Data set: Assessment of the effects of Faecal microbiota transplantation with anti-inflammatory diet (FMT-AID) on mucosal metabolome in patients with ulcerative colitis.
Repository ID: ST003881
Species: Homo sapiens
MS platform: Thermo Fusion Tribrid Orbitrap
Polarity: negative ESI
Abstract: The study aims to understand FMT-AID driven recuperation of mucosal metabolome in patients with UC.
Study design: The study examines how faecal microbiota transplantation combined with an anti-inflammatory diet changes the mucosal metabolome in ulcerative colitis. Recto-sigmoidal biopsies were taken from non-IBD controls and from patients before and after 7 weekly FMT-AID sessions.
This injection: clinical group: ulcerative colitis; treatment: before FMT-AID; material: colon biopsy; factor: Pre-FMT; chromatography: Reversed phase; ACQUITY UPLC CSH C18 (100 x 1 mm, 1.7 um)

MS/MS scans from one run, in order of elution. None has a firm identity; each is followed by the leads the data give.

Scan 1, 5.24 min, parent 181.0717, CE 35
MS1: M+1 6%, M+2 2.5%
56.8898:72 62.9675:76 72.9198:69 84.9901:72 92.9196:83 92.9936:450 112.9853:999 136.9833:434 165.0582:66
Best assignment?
Ion formula probably C6H13O6-. Much of the strong signal is not assigned to this ion.

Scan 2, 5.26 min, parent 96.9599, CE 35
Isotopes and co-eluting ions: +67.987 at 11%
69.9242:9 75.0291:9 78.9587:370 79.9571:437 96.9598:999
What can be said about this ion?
Likely inorganic or metal-containing ion.

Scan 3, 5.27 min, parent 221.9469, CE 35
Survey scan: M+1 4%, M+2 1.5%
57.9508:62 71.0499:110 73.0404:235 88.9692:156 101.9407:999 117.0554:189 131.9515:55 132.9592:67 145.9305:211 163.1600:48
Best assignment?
Likely inorganic or metal-containing ion.
